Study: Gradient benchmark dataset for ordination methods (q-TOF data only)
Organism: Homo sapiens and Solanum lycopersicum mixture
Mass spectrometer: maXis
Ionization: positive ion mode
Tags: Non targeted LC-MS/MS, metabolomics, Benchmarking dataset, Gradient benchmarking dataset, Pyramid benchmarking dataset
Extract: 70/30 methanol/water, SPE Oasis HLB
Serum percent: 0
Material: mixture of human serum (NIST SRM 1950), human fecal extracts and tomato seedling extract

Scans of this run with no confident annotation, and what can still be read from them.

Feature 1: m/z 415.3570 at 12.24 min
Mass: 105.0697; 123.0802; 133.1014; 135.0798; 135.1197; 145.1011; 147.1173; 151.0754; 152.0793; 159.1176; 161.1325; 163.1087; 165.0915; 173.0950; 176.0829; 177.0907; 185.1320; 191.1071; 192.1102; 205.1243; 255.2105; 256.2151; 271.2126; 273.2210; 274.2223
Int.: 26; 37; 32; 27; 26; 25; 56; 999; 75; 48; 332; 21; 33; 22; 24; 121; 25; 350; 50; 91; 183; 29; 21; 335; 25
ann: -; -; -; -; -; -; C11H15+; C9H11O2+; -; C12H15+; C12H17+; -; -; -; -; C11H13O2+; -; C12H15O2+; -; -; C19H27+; -; -; C19H29O+; -
Assignment: Tentative composition C28H47O2+. Likely class: Prenol lipids. Estimated probability 0.87.
Chance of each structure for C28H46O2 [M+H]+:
- CC(C)=CCCC(C)CCCC(C)CCCC1(C)CCc2cc(O)c(C)c(C)c2O1, p=23%
- CC(C)=CCCC(C)CCCC(C)CCCC1(C)CCc2c(C)c(O)cc(C)c2O1, p=13%
- none of these, p=64%

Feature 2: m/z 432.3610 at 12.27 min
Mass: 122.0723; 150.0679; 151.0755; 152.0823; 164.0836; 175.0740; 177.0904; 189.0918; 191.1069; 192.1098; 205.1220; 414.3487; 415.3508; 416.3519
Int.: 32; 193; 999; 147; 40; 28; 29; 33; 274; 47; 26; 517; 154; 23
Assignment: Precursor loses H2O to 414.3487. Formula candidates: C24H51NO3P+, score 0.25; C26H46N3O2+, score 0.14. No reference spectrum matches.

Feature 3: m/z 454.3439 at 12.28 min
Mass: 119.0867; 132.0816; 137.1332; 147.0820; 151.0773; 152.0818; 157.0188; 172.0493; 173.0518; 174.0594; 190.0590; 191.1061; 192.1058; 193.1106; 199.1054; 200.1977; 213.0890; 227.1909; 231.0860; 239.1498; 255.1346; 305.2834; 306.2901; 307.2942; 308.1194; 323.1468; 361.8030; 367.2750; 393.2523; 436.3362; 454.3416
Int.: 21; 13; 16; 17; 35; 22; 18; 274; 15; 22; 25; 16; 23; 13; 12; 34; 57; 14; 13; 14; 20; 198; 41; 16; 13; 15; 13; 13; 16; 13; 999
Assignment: By mass alone: 152.0818 C7H10N3O+, 137.1332 C10H17+. No confident formula. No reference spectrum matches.

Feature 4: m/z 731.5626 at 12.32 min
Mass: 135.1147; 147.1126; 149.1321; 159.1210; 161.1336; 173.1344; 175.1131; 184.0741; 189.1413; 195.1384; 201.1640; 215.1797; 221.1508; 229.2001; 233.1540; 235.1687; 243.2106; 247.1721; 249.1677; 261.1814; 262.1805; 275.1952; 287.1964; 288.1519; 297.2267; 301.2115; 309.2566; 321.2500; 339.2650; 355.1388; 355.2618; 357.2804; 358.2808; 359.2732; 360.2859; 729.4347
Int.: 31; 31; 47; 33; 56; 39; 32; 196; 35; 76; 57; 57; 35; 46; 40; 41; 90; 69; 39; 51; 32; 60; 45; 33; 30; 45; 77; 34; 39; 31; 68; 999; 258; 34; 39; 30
ann: -; -; C11H17+; -; C12H17+; -; -; C9H12O4+•; -; C12H19O2+; C15H21+; C16H23+; -; -; C15H21O2+; C15H23O2+; C18H27+; -; -; -; -; -; -; -; -; -; C23H33+; -; -; -; C24H35O2+; C24H37O2+; -; -; -; -
Assignment: C48H75O5+; most likely C48H74O5 as [M+H]+. No structure assigned. A better scan would help confirm this. Estimated probability 0.71.
Chance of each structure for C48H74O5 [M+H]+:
- CCC=CCC=CCC=CCC=CCC=CCC=CCCCCC(=O)OC1CCC2(C)C(CCC3C2CC(O)C2(C)C(C(C)CCC(=O)O)CCC32)C1, p=31%
- none of these, p=69%

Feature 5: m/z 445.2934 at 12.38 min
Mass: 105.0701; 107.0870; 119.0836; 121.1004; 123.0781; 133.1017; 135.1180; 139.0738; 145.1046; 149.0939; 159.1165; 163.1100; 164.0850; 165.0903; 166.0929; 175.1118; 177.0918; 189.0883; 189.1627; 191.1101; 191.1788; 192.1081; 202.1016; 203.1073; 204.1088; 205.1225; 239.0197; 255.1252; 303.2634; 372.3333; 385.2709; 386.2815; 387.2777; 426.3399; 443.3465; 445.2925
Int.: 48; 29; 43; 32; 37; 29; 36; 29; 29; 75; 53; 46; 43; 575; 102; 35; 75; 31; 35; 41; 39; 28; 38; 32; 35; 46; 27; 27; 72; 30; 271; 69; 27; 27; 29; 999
ann: C8H9+; -; -; C9H13+; C6H12NaO+; C10H13+; -; C6H12NaO2+; -; C8H14NaO+; C12H15+; C9H16NaO+; -; C10H13O2+; -; C12H15O+; C11H13O2+; C10H14NaO2+; -; -; C14H23+; -; -; C13H15O2+; -; C13H17O2+; -; -; -; -; C23H38NaO3+; -; -; -; -; C25H42NaO5+ precursor
Assignment: Tentative composition C25H42NaO5+. A better scan would help confirm this. Estimated probability 0.76.

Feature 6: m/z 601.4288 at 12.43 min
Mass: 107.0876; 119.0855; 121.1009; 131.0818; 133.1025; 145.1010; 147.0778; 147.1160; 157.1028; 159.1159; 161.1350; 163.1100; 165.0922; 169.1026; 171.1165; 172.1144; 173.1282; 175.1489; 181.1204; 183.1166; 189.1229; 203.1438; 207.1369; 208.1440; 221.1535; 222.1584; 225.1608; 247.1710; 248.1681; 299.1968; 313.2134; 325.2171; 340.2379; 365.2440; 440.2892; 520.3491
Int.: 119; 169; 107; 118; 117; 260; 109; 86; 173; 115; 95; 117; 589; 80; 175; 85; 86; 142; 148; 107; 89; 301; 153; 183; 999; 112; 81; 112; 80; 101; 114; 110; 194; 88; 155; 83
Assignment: By mass alone: 171.1165 C13H15+, 145.1010 C11H13+, 131.0818 C5H11N2O2+, 121.1009 C9H13+, 119.0855 C9H11+. No confident formula. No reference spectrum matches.

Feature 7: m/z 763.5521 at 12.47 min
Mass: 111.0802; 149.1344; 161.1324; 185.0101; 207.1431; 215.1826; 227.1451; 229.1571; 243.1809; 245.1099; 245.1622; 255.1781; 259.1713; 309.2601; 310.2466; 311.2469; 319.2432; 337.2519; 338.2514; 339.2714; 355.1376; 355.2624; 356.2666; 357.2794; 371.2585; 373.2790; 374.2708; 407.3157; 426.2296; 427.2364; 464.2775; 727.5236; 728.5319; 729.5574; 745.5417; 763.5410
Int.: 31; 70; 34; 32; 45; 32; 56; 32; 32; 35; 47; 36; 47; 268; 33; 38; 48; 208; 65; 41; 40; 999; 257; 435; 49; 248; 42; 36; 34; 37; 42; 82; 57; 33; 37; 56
ann: -; -; -; -; -; -; -; -; -; -; -; -; -; -; -; -; C24H31+; C24H33O+; -; -; -; C24H35O2+; -; C24H37O2+; C24H35O3+; -; -; -; -; -; -; -; -; -; -; -
Assignment: Tentative composition C48H75O7+. Likely class: Steroids and steroid derivatives. Estimated probability 0.76.

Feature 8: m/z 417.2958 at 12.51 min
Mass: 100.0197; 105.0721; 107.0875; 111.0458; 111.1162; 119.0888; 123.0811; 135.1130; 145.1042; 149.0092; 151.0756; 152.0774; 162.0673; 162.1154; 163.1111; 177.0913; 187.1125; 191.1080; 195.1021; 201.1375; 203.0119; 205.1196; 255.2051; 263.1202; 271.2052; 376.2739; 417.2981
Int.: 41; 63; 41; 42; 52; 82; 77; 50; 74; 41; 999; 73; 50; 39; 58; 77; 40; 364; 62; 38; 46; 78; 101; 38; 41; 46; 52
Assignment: By mass alone: 123.0811 C8H11O+, 111.1162 C8H15+. No confident formula. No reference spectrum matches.

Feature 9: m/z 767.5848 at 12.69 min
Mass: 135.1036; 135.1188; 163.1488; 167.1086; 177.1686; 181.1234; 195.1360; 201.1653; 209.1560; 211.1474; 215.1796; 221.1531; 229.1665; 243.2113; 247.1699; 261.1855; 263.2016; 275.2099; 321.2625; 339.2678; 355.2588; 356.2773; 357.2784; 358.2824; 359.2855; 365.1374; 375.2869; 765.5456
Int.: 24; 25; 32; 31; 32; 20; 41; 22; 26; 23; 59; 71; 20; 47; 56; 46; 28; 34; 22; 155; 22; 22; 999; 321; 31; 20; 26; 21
ann: -; -; -; -; -; -; -; -; -; -; C16H23+; C14H21O2+; -; C18H27+; C16H23O2+; C17H25O2+; -; -; -; C24H35O+; -; -; C24H37O2+; -; -; -; -; -
Assignment: Tentatively CC(CCC(=O)OC1CCC2(C)C(CCC3C2CC(O)C2(C)C(C(C)CCC(=O)O)CCC32)C1)C1CCC2C3CCC4CC(O)CCC4(C)C3CC(O)C12C or a related isomer (C48H78O7, [M+H]+). Likely class: Steroids and steroid derivatives. Estimated probability 0.52.
Chance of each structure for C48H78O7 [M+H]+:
- CC(CCC(=O)OC1CCC2(C)C(C1)CC(O)C1C2CCC2(C)C(C(C)CCC(=O)O)CCC12)C1CCC2C3C(O)CC4CC(O)CCC4(C)C3CCC12C, p=12%
- CC(CCC(=O)OC1CCC2(C)C(CCC3C2CC(O)C2(C)C(C(C)CCC(=O)O)CCC32)C1)C1CCC2C3CCC4CC(O)CCC4(C)C3CC(O)C12C, p=8%
- CC(CCC(=O)O)C1CCC2C3C(O)CC4CC(OC(=O)CCC(C)C5CCC6C7CCC8CC(O)CCC8(C)C7CC(O)C56C)CCC4(C)C3CCC12C, p=3%
- CC(CCC(=O)OC1CCC2(C)C(C1)CC(O)C1C2CCC2(C)C(C(C)CCC(=O)O)CCC12)C1CCC2C3CC(O)C4CC(O)CCC4(C)C3CCC12C, p=3%
- CC(CCC(=O)OC1CC2CC(O)CCC2(C)C2CCC3(C)C(C(C)CCC(=O)O)CCC3C12)C1CCC2C3C(O)CC4CC(O)CCC4(C)C3CCC12C, p=3%
- none of these, p=71%

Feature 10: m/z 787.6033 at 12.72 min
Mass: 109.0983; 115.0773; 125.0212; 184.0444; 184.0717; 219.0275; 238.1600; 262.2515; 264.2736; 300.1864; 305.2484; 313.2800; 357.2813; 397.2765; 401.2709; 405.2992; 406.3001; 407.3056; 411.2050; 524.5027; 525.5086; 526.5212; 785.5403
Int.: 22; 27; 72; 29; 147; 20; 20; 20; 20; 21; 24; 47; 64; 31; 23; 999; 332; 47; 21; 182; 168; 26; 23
ann: -; -; C4H6NaO3+; -; -; -; -; -; -; -; -; -; -; -; -; -; -; -; -; -; -; -; -
Assignment: Tentative composition C46H84NaO8+. Another ion of the same compound would help confirm this. Estimated probability 0.56.

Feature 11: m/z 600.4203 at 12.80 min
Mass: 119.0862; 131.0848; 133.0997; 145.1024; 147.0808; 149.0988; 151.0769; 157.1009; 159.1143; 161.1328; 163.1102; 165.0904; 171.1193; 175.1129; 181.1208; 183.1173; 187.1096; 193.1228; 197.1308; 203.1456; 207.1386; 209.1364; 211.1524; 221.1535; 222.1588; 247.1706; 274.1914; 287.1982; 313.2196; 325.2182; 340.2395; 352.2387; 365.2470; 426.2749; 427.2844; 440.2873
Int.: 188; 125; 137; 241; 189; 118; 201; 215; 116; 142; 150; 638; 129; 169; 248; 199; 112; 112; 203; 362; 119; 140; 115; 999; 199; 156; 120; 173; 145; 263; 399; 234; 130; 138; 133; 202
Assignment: By mass alone: 161.1328 C12H17+, 157.1009 C12H13+, 131.0848 C10H11+, 119.0862 C9H11+. No confident formula. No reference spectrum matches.

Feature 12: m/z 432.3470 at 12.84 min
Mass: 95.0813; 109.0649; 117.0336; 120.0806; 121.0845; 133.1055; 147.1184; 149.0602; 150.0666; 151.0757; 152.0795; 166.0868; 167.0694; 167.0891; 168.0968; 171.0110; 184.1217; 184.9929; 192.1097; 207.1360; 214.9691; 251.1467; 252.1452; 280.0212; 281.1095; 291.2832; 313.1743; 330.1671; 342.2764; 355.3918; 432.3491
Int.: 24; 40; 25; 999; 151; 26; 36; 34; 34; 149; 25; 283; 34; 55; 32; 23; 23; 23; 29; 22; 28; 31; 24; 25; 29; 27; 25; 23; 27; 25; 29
ann: -; C7H9O+; -; C8H10N+; -; -; -; -; -; C9H11O2+; -; C9H12NO2+; -; -; -; -; -; -; -; -; -; -; -; -; -; -; -; -; -; -; C27H46NO3+ precursor
Assignment: Tentatively N-Stearoyl phenylalanine, CCCCCCCCCCCCCCCCCC(=O)NC(Cc1ccccc1)C(=O)O or a related isomer (C27H45NO3, [M+H]+). A better scan would help confirm this. Estimated probability 0.64.
Chance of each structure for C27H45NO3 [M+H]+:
- N-Stearoyl phenylalanine, CCCCCCCCCCCCCCCCCC(=O)NC(Cc1ccccc1)C(=O)O, p=64%
- none of these, p=36%

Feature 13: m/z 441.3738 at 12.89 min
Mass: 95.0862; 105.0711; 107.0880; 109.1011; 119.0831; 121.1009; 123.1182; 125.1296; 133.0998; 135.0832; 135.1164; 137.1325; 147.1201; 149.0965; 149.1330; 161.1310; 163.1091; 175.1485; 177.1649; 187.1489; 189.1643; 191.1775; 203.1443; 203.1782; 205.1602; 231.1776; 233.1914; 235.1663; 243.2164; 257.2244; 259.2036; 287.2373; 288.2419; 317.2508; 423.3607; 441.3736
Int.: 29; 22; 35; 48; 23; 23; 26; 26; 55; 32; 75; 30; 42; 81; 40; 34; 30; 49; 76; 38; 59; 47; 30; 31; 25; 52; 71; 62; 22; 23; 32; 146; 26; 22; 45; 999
ann: C7H11+; -; -; C8H13+; -; C9H13+; -; -; -; -; C10H15+; C10H17+; -; C10H13O+; C11H17+; -; -; C13H19+; C13H21+; C14H19+; C14H21+; -; C14H19O+; -; -; -; C16H25O+; -; -; -; -; C20H31O+; -; -; C30H47O+; C30H49O2+ precursor
Assignment: Tentatively 11-oxo-alpha-amyrin, CC1CCC2(C)CCC3(C)C(=CC(=O)C4C5(C)CCC(O)C(C)(C)C5CCC43C)C2C1C or a related isomer (C30H48O2, [M+H]+). Likely class: Prenol lipids. Estimated probability 0.60.
Chance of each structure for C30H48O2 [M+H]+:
- 11-oxo-alpha-amyrin, CC1CCC2(C)CCC3(C)C(=CC(=O)C4C5(C)CCC(O)C(C)(C)C5CCC43C)C2C1C, p=23%
- 11-oxo-beta-amyrin, CC1(C)CCC2(C)CCC3(C)C(=CC(=O)C4C5(C)CCC(O)C(C)(C)C5CCC43C)C2C1, p=14%
- none of these, p=63%

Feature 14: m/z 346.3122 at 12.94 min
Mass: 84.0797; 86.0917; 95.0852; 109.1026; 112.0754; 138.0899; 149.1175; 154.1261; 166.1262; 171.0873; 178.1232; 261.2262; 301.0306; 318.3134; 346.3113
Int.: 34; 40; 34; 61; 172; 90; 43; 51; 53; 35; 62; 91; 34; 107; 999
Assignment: Tentative composition C23H40NO+.

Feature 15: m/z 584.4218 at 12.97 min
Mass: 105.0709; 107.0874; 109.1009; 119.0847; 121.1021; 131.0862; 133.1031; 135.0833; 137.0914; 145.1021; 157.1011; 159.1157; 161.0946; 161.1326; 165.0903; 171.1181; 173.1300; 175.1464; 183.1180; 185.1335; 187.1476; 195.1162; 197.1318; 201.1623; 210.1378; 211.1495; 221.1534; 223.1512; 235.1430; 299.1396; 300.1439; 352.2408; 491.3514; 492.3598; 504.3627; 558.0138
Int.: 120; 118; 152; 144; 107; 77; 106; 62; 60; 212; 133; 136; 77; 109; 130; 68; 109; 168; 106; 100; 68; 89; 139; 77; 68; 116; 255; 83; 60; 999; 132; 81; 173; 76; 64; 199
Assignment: By mass alone: 161.1326 C12H17+, 157.1011 C12H13+, 145.1021 C11H13+, 131.0862 C10H11+, 121.1021 C9H13+, 109.1009 C8H13+. No confident formula. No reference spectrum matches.
